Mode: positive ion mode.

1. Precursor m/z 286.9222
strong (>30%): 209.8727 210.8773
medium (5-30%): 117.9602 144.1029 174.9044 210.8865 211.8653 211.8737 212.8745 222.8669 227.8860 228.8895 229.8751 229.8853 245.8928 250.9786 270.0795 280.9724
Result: Unknown. The spectrum may be mixed. RT = 0.5 min Collision energy 15.

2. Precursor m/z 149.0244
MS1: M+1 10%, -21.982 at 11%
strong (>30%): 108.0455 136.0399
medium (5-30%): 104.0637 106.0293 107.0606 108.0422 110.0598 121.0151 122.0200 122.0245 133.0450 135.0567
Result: Best ion formula, uncertain: C8H5O3+. Possibly formed in the source. Much of the strong signal is not assigned to this ion. RT = 1.4 min Collision energy 15.

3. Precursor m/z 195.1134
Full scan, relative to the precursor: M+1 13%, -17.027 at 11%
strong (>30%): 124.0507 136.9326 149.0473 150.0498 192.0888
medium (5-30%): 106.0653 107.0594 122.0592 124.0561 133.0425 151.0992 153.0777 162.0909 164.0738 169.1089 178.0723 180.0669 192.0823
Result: By mass alone: 106.0653 C7H8N+. RT = 1.8 min Collision energy 15.

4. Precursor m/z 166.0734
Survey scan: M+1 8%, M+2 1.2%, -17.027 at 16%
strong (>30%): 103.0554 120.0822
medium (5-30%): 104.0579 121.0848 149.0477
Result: The ion is C6H8N5O+. This scan alone may not settle the call. Much of the strong signal is not assigned to this ion. RT = 1.8 min Collision energy 15.

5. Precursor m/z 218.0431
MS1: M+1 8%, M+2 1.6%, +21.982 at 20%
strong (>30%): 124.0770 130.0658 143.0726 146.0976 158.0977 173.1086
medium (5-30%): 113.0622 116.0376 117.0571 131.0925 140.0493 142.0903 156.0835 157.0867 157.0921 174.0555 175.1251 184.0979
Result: No confident match or formula. RT = 1.9 min Collision energy 15.

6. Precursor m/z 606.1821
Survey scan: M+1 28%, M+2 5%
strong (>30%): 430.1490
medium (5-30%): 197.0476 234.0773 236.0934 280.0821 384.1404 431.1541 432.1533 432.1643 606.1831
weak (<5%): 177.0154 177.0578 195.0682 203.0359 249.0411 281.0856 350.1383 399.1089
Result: Tentative formulas, best first: C28H32NO14+, score 0.52. Assuming C28H32NO14+: main product ions: 432.1643 C22H26NO8+, 430.1490 C22H24NO8+, 280.0821 C13H14NO6+, 249.0411 C12H9O6+, 236.0934 C12H14NO4+, 234.0773 C12H12NO4+. Mass differences fit C6H8O6 to 430.1490. RT = 2.7 min Collision energy 15.

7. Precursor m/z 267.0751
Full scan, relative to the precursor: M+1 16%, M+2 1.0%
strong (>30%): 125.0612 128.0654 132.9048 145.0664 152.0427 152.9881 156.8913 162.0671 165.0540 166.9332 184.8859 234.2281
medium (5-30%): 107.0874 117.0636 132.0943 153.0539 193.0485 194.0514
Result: Best ion formula, uncertain: C13H12N2NaO3+. This scan alone may not settle the call. Much of the strong signal is not assigned to this ion. RT = 3.7 min Collision energy 15.

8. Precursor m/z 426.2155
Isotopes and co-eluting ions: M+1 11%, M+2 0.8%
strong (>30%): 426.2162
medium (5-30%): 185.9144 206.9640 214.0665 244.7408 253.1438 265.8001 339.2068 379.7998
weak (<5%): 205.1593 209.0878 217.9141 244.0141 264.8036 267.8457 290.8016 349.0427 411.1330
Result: Unknown. RT = 4.2 min Collision energy 15.

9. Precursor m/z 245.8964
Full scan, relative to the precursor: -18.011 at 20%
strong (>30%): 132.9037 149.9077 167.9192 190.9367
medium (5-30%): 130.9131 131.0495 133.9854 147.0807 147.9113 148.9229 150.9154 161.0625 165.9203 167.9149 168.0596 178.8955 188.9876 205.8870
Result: Reads as inorganic or metal-containing ion. RT = 4.8 min Collision energy 15.

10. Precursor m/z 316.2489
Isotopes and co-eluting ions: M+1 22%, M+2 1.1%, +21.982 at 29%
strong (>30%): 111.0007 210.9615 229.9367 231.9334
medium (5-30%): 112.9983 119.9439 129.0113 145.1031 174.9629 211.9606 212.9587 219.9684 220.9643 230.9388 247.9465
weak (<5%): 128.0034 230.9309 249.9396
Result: Best ion formula, uncertain: C17H34NO4+. Much of the strong signal is not assigned to this ion. RT = 6.9 min Collision energy 15.

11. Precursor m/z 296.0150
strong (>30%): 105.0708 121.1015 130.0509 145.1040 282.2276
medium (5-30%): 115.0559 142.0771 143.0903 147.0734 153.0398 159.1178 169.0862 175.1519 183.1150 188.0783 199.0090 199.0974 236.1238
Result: Unassigned. RT = 7.0 min Collision energy 15.

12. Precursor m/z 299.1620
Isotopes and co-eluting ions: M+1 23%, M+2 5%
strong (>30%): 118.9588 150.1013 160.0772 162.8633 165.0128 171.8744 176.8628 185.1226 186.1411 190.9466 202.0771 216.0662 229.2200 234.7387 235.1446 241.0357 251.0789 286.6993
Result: Best ion formula, uncertain: C19H23O3+. Possibly formed in the source. Much of the strong signal is not assigned to this ion. RT = 8.6 min Collision energy 15.

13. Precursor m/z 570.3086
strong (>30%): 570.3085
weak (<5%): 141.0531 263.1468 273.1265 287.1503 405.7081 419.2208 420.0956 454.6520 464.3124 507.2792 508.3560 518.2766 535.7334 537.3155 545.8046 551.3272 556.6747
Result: Unassigned. The spectrum may be mixed. RT = 8.6 min Collision energy 15.

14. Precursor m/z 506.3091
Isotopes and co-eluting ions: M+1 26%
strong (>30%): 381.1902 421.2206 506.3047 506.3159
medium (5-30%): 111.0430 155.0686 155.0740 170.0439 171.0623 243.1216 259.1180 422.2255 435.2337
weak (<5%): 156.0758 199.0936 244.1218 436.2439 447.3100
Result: Tentative formulas, best first: C26H45NNaO7+, score 0.08. RT = 9.1 min Collision energy 15.

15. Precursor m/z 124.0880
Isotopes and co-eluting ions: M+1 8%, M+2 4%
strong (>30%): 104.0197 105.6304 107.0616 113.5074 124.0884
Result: Best ion formula, uncertain: C6H10N3+. This scan alone may not settle the call. Much of the strong signal is not assigned to this ion. RT = 9.5 min Collision energy 15.

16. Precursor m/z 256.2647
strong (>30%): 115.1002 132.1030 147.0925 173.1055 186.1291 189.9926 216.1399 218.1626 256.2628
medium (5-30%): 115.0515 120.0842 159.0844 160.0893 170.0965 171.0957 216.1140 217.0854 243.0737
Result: Unknown. The spectrum may be mixed. RT = 9.9 min Collision energy 15.

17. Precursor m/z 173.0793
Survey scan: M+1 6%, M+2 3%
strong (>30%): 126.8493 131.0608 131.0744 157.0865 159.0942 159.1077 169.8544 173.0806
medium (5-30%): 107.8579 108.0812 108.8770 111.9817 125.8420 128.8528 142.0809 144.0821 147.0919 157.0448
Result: By mass alone: 108.0812 C7H10N+. RT = 11.1 min Collision energy 15.

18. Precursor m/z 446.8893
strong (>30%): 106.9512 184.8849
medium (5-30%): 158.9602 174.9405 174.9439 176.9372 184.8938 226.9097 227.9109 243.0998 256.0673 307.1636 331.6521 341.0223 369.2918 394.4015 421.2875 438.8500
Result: Reads as inorganic or metal-containing ion. This scan alone may not settle the call. RT = 13.2 min Collision energy 15.

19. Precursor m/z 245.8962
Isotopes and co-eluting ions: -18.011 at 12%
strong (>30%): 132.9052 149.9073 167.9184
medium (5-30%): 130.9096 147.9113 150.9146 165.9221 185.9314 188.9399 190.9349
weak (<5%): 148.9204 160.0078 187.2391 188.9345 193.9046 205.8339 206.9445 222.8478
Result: Reads as inorganic or metal-containing ion. RT = 14.1 min Collision energy 15.

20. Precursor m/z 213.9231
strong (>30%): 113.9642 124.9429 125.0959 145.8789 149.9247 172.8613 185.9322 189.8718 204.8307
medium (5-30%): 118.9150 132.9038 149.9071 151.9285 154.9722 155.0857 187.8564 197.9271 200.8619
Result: Unknown. The spectrum may be mixed. RT = 14.3 min Collision energy 15.

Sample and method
Instrument: Waters SYNAPT G2-S
